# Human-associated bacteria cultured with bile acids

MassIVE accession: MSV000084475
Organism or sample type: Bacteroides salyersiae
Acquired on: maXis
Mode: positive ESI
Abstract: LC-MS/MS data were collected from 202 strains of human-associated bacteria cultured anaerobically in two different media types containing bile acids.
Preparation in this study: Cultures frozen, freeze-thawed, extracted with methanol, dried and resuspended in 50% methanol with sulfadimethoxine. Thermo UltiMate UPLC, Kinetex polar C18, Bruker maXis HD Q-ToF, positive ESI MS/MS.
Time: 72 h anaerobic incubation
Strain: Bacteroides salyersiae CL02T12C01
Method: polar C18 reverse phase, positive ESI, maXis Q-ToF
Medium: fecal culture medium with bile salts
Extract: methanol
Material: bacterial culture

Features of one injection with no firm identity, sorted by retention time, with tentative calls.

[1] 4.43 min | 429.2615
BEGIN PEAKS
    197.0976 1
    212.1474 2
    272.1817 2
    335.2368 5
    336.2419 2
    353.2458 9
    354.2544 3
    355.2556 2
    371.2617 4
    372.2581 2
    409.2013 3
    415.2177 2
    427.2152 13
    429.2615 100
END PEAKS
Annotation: Ion formula probably C24H38NaO5+.

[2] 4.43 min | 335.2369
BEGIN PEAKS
    155.0849 14 = C12H11+ loss of C12H20O
    183.1241 11
    185.0953 10 = C13H13O+ loss of C11H18
    194.1113 12
    199.1492 10
    209.1332 94 = C16H17+ loss of C8H14O
    210.1357 18
    213.1631 8 = C16H21+ loss of C8H10O
    223.1458 11
    227.1432 100 = C16H19O+ loss of C8H12
    235.1460 14
    236.1524 10
    317.2284 24
    335.2414 19
END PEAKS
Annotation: Ion formula probably C24H31O+. (p = 0.53)

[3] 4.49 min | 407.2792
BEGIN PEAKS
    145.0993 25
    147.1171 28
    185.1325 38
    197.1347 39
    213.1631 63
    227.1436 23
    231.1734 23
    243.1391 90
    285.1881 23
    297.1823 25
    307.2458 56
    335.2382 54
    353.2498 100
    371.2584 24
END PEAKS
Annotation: Composition C24H39O5+; not identified further. A better scan would help confirm this.

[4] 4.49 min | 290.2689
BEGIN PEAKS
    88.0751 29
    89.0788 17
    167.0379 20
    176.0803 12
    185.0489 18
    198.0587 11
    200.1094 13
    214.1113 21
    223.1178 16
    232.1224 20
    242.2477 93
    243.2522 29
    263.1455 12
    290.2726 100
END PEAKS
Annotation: By mass alone: 88.0751 C4H10NO+.

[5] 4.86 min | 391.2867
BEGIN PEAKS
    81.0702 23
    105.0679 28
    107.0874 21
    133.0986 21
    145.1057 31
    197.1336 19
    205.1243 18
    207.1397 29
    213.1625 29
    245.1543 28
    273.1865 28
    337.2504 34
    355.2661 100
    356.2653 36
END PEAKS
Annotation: Mass differences fit 2 H2O to 355.2661. By mass alone: 81.0702 C6H9+.

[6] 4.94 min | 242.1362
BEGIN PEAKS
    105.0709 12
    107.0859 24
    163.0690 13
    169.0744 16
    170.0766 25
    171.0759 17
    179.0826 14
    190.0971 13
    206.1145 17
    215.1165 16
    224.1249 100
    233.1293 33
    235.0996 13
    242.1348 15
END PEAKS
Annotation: Mass differences fit H2O to 224.1249, 2 H2O to 206.1145. By mass alone: 171.0759 C7H11N2O3+.

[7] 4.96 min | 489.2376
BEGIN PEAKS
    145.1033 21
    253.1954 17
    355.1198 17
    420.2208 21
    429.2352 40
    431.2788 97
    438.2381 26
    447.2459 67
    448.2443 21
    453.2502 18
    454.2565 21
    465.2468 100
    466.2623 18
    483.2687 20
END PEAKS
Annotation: Unknown.

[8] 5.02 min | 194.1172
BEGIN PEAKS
    79.0562 7
    106.0748 6
    107.0480 71
    118.9462 5
    119.0803 5
    135.0441 100 = C8H7O2+ loss of C3H9N
    136.0450 13
    139.9763 8
    154.9421 7
    156.0372 7
    172.9746 7
    181.9848 7
    188.9787 5
    194.1187 20 = C11H16NO2+ (precursor)
END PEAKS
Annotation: Composition C11H16NO2+; not identified further. A better scan would help confirm this. (p = 0.95)

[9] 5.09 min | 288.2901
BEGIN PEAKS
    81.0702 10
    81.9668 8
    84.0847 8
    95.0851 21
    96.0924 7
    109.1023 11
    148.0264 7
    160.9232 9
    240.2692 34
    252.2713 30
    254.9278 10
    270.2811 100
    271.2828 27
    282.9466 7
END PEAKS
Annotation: Composition C17H38NO2+; not identified further.

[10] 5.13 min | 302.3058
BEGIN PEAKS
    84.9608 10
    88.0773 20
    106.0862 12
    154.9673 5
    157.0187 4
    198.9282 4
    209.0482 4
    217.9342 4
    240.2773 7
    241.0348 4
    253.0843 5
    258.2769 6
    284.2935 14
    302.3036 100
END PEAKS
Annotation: Ion formula probably C18H40NO2+.

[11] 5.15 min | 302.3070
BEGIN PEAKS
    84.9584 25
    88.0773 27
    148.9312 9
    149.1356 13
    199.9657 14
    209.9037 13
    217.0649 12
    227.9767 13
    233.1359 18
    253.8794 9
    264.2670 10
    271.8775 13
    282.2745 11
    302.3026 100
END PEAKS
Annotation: Not annotated.

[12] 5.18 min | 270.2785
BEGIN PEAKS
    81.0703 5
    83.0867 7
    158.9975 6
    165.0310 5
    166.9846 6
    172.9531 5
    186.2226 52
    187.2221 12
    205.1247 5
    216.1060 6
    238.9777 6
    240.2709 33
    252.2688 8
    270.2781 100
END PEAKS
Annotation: Composition C17H36NO+; not identified further. A better scan would help confirm this.

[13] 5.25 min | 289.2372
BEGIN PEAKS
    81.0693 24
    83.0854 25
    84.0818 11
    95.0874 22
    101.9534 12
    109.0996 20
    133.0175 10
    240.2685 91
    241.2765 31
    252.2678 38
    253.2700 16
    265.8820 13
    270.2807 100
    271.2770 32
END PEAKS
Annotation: By mass alone: 83.0854 C6H11+, 81.0693 C6H9+.

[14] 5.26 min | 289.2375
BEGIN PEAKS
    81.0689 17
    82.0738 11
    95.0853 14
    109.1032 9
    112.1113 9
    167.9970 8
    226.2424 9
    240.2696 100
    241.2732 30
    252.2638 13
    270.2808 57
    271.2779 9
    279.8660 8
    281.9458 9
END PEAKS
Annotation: Ion formula probably C16H33O4+. A better scan would help confirm this. Much of the strong signal is not assigned to this ion.

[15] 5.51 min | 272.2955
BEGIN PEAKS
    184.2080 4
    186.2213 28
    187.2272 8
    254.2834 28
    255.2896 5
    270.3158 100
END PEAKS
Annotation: C17H38NO+; most likely C17H37NO as [M+H]+. No structure assigned. Much of the strong signal is not assigned to this ion.

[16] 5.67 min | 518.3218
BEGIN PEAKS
    104.1048 20
    105.1111 11
    124.0800 14
    184.0734 100
    339.9851 11
    343.1023 11
    379.8257 10
    391.3323 16 = C22H48O3P+ loss of C2H2NNaO4
    403.8615 11
    407.2600 10
    427.2023 15
    446.1882 10
    452.7359 13
    502.3038 11
END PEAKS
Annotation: Ion formula probably C24H50NNaO7P+. Class: Glycerophospholipids. (p = 0.88)

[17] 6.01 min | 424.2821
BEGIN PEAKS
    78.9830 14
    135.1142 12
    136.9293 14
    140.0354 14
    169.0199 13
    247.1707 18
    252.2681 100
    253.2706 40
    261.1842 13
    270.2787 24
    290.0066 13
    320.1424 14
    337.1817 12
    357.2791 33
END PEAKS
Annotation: Ion formula probably C20H43NO6P+. A better scan would help confirm this.

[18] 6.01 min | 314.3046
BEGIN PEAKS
    81.0693 11 = C6H9+
    85.1042 9
    95.0867 23
    123.1172 16 = C9H15+ loss of C10H25NO2
    223.0627 12
    225.0459 18
    268.3018 49
    284.2949 100 = C18H38NO+ loss of CH2O
    284.3300 10
    285.2998 20
    296.2942 67 = C19H38NO+ loss of H2O
    297.3020 14
    298.3099 13
    314.3047 56 = C19H40NO2+ (precursor)
END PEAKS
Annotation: Ion formula probably C19H40NO2+. (p = 0.62)

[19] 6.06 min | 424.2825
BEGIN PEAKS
    83.0862 5 = C6H11+
    84.0800 7 = C5H10N+
    95.0836 4
    146.0150 3
    155.0101 8 = C3H8O5P+
    184.0744 4
    235.2810 3
    251.0316 3
    252.2687 100 = C17H34N+ loss of C3H9O6P
    253.2723 24
    270.2798 36 = C17H36NO+ loss of C3H7O5P
    271.2847 4
    350.2458 5 = C17H37NO4P+ loss of C3H6O2
    424.2813 4 = C20H43NO6P+ (precursor)
END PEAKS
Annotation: Likely the lipid LPE O-15:1 (C20H42NO6P, [M+H]+). (p = 0.86)

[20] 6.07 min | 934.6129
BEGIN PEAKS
    80.9484 8
    104.1078 53 = C5H14NO+
    338.1400 12
    351.1636 11
    410.2218 8
    411.9477 9
    449.2635 10 = C20H43NaO7P+
    483.2447 62
    520.3443 24
    521.3596 8
    542.3245 100 = C28H49NO7P+
    543.3247 43
    544.1495 16
    830.2288 10
END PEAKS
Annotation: Ion formula probably C50H90NNaO11P+. Another ion of the same compound would help confirm this. (p = 0.71)

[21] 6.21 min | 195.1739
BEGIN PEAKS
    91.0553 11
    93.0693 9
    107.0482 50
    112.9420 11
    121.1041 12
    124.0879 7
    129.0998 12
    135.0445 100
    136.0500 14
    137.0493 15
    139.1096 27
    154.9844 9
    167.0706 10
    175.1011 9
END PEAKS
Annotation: Composition C13H23O+; not identified further. A better scan would help confirm this. Much of the strong signal is not assigned to this ion.

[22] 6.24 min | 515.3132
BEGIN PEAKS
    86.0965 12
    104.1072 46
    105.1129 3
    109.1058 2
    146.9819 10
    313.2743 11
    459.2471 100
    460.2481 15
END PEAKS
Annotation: By mass alone: 104.1072 C5H14NO+, 86.0965 C5H12N+. Often a marker: 104.1072 (choline); isomers are possible.

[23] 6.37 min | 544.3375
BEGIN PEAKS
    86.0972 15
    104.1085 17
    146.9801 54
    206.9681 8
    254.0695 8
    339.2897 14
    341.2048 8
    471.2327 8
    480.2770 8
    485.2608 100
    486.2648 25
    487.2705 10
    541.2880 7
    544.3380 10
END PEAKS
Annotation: Composition C26H52NNaO7P+; not identified further.

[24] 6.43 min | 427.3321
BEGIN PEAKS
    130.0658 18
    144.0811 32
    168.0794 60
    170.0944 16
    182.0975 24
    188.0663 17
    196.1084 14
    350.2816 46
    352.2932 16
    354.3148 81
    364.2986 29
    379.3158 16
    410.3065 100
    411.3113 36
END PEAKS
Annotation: Ion formula probably C27H43N2O2+. A better scan would help confirm this.

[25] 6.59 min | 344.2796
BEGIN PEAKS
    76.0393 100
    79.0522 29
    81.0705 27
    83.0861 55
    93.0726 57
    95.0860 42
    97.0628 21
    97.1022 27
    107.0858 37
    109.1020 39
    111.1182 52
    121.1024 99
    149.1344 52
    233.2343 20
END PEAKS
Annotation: Composition C19H38NO4+; not identified further.

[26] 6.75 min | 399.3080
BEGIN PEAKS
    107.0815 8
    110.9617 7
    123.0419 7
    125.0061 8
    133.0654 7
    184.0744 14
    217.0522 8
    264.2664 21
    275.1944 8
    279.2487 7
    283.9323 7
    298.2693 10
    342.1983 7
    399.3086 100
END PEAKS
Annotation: By mass alone: 107.0815 C3H11N2O2+.

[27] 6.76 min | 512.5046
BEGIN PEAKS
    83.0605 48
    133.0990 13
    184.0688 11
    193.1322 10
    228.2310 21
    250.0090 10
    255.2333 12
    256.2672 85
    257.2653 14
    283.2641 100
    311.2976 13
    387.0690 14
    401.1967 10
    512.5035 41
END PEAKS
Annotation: Ion formula probably C32H66NO3+. Much of the strong signal is not assigned to this ion.

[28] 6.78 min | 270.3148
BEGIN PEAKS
    95.0851 2
    114.1267 2 = C7H16N+ loss of C11H24
    142.9612 2
    153.9957 3
    154.1239 2
    179.0580 2
    184.1968 2
    186.2215 23 = C12H28N+ loss of C6H12
    199.1484 2
    229.1342 4
    230.1403 2
    233.2216 2
    250.2475 3
    270.3161 100 = C18H40N+ (precursor)
END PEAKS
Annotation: Composition C18H40N+; not identified further. Class: Organonitrogen compounds. A better scan would help confirm this. (p = 0.97)

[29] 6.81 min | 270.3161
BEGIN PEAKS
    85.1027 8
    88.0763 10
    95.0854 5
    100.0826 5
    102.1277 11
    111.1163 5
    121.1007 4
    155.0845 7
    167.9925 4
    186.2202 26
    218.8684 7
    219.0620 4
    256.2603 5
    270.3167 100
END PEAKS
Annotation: Composition C18H40N+; not identified further. A better scan would help confirm this.
